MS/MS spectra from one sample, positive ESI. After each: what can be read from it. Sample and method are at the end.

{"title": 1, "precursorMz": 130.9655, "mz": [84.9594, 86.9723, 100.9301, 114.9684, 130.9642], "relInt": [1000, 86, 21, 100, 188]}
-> Reads as inorganic or metal-containing ion. A better scan would help confirm this. Estimated probability 0.70. Retention 10.7 min.

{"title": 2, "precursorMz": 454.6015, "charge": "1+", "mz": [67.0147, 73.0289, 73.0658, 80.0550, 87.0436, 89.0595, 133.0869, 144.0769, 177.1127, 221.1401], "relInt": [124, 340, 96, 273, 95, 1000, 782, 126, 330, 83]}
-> No annotation. Retention 11.9 min.

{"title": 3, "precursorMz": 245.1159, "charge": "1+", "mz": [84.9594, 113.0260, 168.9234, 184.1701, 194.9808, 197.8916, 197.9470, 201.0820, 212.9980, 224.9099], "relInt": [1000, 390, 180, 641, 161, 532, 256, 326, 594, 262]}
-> Composition C10H22KO4+; not identified further. Another ion of the same compound would help confirm this. Some main peaks are unassigned, so the spectrum may be mixed. Retention 10.5 min.

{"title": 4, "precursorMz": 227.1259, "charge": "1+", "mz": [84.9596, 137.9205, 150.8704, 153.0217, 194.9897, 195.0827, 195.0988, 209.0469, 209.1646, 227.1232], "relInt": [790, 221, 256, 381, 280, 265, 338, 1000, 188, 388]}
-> Losses from the precursor: CH4O to 195.0988. Retention 10.6 min.

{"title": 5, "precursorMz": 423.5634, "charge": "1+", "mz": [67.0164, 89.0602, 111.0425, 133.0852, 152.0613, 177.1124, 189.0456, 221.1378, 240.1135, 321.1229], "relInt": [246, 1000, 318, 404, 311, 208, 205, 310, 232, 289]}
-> Unknown. Retention 11.7 min.

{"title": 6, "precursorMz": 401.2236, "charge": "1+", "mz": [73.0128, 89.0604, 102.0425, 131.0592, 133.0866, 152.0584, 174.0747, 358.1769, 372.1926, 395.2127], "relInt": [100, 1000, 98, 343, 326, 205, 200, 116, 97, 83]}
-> Not annotated. Retention 11.6 min.

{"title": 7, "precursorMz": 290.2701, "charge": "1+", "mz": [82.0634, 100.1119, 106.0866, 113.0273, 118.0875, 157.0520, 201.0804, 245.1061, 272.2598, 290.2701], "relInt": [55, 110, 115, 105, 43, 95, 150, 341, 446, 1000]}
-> Best ion formula, uncertain: C16H36NO3+. Retention 10.5 min.

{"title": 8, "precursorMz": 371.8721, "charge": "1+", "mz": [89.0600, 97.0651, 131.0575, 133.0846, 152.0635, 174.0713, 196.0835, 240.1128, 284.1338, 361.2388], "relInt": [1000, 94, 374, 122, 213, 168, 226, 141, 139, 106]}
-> Not annotated. Retention 11.4 min.

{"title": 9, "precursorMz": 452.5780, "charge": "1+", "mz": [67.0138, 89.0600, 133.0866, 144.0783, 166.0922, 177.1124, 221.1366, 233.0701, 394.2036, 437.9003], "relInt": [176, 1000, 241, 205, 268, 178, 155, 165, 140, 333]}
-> No confident match or formula. Retention 11.8 min.

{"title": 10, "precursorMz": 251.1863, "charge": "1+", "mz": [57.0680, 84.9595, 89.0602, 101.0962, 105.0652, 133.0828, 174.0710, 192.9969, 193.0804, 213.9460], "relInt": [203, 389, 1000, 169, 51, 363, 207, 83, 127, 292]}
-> Composition C12H27O5+; not identified further. A better scan would help confirm this. Some main peaks are unassigned, so the spectrum may be mixed. Retention 11.0 min.

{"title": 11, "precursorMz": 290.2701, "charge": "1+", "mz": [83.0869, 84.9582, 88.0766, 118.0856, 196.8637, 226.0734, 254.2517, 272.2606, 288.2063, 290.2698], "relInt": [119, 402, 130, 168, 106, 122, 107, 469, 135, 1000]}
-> Ion C16H36NO3+, likely [M+H]+ of C16H35NO3; structure open. Retention 11.0 min.

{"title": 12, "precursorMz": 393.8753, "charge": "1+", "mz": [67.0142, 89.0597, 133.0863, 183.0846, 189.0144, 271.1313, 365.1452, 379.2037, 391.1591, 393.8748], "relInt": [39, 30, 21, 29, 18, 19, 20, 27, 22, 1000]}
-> Unknown. Retention 11.4 min.

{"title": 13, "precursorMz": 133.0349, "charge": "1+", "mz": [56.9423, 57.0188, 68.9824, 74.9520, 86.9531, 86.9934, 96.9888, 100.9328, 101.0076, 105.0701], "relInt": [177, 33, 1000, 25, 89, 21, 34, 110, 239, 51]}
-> Likely magnesium adduct ion: MgC3H9O4+. Estimated probability 0.74. Retention 10.8 min.

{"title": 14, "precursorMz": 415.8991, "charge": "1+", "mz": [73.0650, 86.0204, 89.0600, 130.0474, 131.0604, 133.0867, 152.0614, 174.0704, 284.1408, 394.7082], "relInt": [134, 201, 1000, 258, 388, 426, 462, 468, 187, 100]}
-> Unassigned. Retention 11.7 min.

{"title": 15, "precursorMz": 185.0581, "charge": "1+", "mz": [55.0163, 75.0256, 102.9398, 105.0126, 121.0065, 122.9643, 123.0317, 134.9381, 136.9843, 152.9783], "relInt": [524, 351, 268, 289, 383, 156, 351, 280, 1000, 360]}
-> Best ion formula, uncertain: C10H10NaO2+. Another ion of the same compound would help confirm this. Some main peaks are unassigned, so the spectrum may be mixed. Retention 10.7 min.

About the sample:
Species: Mus musculus
Acquired on: 6545 Q-TOF LC/MS
Latitude and longitude as deposited: 40.00 N, 83.02 W
Material: bronchoalveolar lavage fluid
Treatment: ARDS, sham treatment
Health: ARDS
Extract: chloroform-methanol-water (1:3:1)
Data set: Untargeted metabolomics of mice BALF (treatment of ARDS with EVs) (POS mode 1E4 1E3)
